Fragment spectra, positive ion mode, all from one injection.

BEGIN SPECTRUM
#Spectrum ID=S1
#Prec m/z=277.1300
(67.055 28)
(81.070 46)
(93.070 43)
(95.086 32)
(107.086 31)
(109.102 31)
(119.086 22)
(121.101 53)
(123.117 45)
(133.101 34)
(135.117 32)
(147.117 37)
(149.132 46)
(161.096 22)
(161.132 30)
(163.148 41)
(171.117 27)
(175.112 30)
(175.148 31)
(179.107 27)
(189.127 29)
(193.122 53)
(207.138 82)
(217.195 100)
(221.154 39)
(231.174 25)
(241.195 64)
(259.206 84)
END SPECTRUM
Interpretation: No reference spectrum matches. Formula: undetermined. By mass alone: 171.117 C13H15+, 161.132 C12H17+, 147.117 C11H15+, 135.117 C10H15+, 133.101 C10H13+, 123.117 C9H15+, 121.101 C9H13+, 119.086 C9H11+, 109.102 C8H13+, 107.086 C8H11+, 95.086 C7H11+, 93.070 C7H9+, 81.070 C6H9+, 67.055 C5H7+. Retention time: 2379 s.

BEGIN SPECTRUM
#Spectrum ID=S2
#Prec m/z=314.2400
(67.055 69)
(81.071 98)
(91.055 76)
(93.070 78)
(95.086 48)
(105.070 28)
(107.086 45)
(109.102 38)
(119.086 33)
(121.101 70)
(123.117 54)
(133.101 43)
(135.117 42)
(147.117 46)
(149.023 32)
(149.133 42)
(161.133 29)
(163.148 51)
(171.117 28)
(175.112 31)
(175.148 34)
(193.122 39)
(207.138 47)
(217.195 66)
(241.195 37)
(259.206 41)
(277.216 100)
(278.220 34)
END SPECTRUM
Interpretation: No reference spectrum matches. Formula: undetermined. By mass alone: 109.102 C8H13+, 107.086 C8H11+, 105.070 C8H9+, 95.086 C7H11+, 93.070 C7H9+, 91.055 C7H7+, 81.071 C6H9+, 67.055 C5H7+. Possible markers: 91.055 (benzyl or tropylium). Retention time: 2382 s.

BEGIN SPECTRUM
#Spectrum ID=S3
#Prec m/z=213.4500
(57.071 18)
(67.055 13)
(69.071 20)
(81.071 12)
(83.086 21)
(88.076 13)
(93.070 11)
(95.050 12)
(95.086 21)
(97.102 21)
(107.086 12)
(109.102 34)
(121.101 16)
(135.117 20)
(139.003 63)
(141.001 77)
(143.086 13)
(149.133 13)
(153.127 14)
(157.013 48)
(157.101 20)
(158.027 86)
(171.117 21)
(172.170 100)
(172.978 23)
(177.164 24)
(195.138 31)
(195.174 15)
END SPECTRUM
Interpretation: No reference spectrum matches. Formula: undetermined. Retention time: 2383 s.

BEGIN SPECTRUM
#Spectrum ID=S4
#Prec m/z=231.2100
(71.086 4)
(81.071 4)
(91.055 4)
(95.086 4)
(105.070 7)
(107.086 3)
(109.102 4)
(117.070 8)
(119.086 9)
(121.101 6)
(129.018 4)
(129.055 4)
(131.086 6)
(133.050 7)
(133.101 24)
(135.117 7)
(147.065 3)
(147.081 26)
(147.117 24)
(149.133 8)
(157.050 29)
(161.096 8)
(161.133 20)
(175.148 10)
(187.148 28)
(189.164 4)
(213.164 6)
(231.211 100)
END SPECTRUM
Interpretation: Ion formula probably C17H27+. The call may need more than this one scan. Confidence 0.79. Retention time: 2383 s.
Peak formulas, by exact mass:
231.211: precursor
189.164: C14H21+ (C3H6 lost)
187.148: C14H19+ (C3H8 lost)
175.148: C13H19+ (C4H8 lost)
161.133: C12H17+ (C5H10 lost)
149.133: C11H17+ (C6H10 lost)
147.117: C11H15+ (C6H12 lost)
135.117: C10H15+ (C7H12 lost)
133.101: C10H13+ (C7H14 lost)
131.086: C10H11+ (C7H16 lost)
121.101: C9H13+ (C8H14 lost)
119.086: C9H11+ (C8H16 lost)
117.070: C9H9+ (C8H18 lost)
109.102: C8H13+ (C9H14 lost)
107.086: C8H11+ (C9H16 lost)
105.070: C8H9+ (C9H18 lost)
95.086: C7H11+ (C10H16 lost)
91.055: C7H7+ (C10H20 lost)
81.071: C6H9+ (C11H18 lost)
71.086: C5H11+ (C12H16 lost)

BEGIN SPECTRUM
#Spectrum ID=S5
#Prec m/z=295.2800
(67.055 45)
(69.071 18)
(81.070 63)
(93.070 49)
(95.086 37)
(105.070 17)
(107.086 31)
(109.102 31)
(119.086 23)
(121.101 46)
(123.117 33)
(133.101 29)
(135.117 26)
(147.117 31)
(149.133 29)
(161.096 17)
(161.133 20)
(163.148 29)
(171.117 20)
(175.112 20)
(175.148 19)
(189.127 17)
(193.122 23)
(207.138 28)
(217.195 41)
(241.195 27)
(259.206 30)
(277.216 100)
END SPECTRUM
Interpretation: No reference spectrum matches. Formula: undetermined. By mass alone: 95.086 C7H11+, 93.070 C7H9+, 81.070 C6H9+, 69.071 C5H9+, 67.055 C5H7+. Retention time: 2384 s.

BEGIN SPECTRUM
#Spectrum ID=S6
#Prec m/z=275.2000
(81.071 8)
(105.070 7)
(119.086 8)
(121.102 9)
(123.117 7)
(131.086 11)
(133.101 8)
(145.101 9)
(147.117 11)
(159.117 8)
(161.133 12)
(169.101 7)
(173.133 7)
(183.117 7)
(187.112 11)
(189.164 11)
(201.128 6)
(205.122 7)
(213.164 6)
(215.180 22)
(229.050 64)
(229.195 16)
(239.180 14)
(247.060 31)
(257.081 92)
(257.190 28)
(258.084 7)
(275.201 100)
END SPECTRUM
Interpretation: Ion formula probably C18H27O2+. This ion alone may not settle the call. Retention time: 2389 s.

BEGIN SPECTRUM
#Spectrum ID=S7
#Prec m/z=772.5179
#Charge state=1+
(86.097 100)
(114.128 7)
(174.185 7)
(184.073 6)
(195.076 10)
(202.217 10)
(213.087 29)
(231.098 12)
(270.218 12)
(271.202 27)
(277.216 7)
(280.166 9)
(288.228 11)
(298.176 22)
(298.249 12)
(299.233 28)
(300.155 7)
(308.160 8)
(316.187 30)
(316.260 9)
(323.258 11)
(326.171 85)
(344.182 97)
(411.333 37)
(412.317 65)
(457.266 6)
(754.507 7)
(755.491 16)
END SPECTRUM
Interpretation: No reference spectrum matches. Formula: undetermined. By mass alone: 174.185 C10H24NO+, 114.128 C7H16N+, 86.097 C5H12N+. Retention time: 2392 s.

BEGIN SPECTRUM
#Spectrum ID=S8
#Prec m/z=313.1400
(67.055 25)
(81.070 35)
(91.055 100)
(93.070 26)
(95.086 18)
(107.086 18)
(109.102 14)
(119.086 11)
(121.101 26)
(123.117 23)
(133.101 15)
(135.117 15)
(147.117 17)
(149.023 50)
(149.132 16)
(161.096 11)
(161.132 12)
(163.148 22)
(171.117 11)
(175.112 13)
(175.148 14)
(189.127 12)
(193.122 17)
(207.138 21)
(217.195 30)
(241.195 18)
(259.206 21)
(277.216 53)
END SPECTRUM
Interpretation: Ion formula probably C14H21N2O6+. The call may need more than this one scan. Confidence 0.62. Retention time: 2398 s.
Peak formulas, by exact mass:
207.138: C13H19O2+ (CH2N2O4 lost)
193.122: C12H17O2+ (C2H4N2O4 lost)
189.127: C13H17O+ (CH4N2O5 lost)
175.148: C13H19+ (CH2N2O6 lost)
175.112: C12H15O+ (C2H6N2O5 lost)
171.117: C13H15+ (CH6N2O6 lost)
163.148: C12H19+ (C2H2N2O6 lost)
161.132: C12H17+ (C2H4N2O6 lost)
161.096: C11H13O+ (C3H8N2O5 lost)
149.132: C11H17+ (C3H4N2O6 lost)
149.023: C8H5O3+ (C6H16N2O3 lost)
147.117: C11H15+ (C3H6N2O6 lost)
135.117: C10H15+ (C4H6N2O6 lost)
133.101: C10H13+ (C4H8N2O6 lost)
123.117: C9H15+ (C5H6N2O6 lost)
121.101: C9H13+ (C5H8N2O6 lost)
119.086: C9H11+ (C5H10N2O6 lost)
109.102: C8H13+
107.086: C8H11+
95.086: C7H11+
93.070: C7H9+
91.055: C7H7+
81.070: C6H9+
67.055: C5H7+

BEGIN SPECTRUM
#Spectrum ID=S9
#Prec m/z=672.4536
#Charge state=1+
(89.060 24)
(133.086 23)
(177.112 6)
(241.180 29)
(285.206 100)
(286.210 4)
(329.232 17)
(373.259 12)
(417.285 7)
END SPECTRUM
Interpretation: C32H66NO13+; most likely C32H62O13 as [M+NH4]+. No structure assigned. Confidence 0.89. Retention time: 2408 s.
Peak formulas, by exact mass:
329.232: C18H33O5+
285.206: C16H29O4+
241.180: C14H25O3+
177.112: C8H17O4+
133.086: C6H13O3+
89.060: C4H9O2+

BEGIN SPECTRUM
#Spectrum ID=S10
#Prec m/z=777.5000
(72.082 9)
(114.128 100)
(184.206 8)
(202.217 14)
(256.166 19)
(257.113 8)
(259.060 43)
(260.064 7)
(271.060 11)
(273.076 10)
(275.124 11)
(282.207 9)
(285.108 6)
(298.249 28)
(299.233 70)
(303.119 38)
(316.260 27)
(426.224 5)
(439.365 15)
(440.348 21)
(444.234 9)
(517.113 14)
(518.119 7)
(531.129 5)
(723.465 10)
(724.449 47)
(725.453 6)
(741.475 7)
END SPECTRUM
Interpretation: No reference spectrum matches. Formula: undetermined. By mass alone: 114.128 C7H16N+, 72.082 C4H10N+. Retention time: 2408 s.

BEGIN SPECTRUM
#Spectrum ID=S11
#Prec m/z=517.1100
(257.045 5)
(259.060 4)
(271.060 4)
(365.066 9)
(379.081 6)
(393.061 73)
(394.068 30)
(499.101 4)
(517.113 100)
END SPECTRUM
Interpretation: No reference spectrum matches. Tentative formulas, best first: C21H26O13P+, score 0.59; C26H22NaO10+, score 0.24; C15H27N4O12P2+, score 0.12. If right, neutral C21H25O13P, [M+H]+. Under C21H26O13P+: peaks explained: 499.101 C21H24O12P+, 393.061 C14H18O11P+, 379.081 C14H20O10P+, 271.060 C15H11O5+, 259.060 C14H11O5+, 257.045 C14H9O5+. Retention time: 2410 s.

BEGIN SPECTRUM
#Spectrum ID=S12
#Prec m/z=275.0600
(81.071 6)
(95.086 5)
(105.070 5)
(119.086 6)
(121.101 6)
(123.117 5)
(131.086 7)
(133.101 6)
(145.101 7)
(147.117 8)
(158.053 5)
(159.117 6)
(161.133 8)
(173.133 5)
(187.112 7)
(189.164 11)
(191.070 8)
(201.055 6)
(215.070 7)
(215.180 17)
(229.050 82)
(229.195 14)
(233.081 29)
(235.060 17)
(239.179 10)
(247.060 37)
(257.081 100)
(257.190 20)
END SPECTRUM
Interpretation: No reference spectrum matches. Formula: undetermined. By mass alone: 133.101 C10H13+, 131.086 C10H11+, 121.101 C9H13+, 119.086 C9H11+, 95.086 C7H11+, 81.071 C6H9+. Retention time: 2410 s.

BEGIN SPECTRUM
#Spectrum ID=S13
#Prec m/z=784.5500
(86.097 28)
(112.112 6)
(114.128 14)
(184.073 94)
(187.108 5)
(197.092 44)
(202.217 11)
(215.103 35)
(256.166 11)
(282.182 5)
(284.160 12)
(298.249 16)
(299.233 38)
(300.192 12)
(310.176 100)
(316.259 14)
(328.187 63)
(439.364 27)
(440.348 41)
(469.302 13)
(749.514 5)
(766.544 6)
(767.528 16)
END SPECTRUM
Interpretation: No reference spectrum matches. Formula: undetermined. Precursor loses NH3 to 767.528. By mass alone: 114.128 C7H16N+, 112.112 C7H14N+, 86.097 C5H12N+. Retention time: 2413 s.

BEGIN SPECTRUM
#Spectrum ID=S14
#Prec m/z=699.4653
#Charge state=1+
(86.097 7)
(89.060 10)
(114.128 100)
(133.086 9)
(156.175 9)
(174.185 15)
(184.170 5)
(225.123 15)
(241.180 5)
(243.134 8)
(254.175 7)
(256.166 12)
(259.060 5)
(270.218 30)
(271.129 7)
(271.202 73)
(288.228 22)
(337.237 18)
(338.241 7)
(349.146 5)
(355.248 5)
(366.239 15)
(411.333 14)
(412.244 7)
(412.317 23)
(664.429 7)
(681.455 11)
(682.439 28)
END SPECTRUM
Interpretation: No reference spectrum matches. Formula: undetermined. Precursor loses H2O to 681.455. By mass alone: 174.185 C10H24NO+, 156.175 C10H22N+, 133.086 C6H13O3+, 114.128 C7H16N+, 89.060 C4H9O2+, 86.097 C5H12N+. Retention time: 2417 s.

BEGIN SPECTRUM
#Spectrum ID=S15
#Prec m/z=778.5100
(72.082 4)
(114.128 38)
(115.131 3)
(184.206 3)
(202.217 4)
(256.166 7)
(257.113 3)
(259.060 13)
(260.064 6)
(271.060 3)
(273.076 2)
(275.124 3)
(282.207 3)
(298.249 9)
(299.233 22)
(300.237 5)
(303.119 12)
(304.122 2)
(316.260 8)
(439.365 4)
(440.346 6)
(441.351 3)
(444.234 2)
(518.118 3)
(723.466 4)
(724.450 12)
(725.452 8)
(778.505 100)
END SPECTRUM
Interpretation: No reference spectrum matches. Formula: undetermined. By mass alone: 114.128 C7H16N+, 72.082 C4H10N+. Retention time: 2421 s.

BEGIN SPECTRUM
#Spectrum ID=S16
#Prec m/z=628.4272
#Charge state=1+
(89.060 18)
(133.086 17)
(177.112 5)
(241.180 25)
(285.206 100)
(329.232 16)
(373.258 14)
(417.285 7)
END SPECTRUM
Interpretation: C30H62NO12+; most likely C30H58O12 as [M+NH4]+. No structure assigned. Retention time: 2424 s.

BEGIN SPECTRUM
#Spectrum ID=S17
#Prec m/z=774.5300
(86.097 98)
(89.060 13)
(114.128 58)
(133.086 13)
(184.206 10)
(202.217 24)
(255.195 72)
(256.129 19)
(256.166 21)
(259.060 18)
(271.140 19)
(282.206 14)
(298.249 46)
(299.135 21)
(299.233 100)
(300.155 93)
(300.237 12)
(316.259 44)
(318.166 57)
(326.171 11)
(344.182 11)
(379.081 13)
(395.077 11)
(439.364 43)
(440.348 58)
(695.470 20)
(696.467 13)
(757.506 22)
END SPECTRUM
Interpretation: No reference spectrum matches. Formula: undetermined. Precursor loses NH3 to 757.506. By mass alone: 133.086 C6H13O3+, 114.128 C7H16N+, 89.060 C4H9O2+, 86.097 C5H12N+. Retention time: 2428 s.

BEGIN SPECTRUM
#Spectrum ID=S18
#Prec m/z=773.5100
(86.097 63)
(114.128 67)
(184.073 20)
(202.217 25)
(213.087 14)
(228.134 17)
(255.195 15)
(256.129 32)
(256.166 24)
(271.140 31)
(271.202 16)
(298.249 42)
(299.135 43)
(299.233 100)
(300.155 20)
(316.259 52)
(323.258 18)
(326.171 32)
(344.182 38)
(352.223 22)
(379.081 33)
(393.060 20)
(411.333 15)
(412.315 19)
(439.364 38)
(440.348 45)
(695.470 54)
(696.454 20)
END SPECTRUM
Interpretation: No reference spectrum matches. Formula: undetermined. By mass alone: 114.128 C7H16N+, 86.097 C5H12N+. Retention time: 2435 s.

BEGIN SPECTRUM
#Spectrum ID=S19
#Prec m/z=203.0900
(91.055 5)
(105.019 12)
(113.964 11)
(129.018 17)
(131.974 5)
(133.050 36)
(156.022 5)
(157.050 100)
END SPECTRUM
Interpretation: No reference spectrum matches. Formula: undetermined. Precursor loses C2H6O to 157.050. By mass alone: 105.019 C3H5O4+, 91.055 C7H7+. Retention time: 2439 s.

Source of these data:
Organism: Aspergillus nidulans
MS platform: Q Exactive
Preparation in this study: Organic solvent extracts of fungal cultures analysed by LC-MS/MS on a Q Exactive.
Sample: genotype: rpdA knockdown; strain: FGSC A4; extract: organic solvent extract
Project: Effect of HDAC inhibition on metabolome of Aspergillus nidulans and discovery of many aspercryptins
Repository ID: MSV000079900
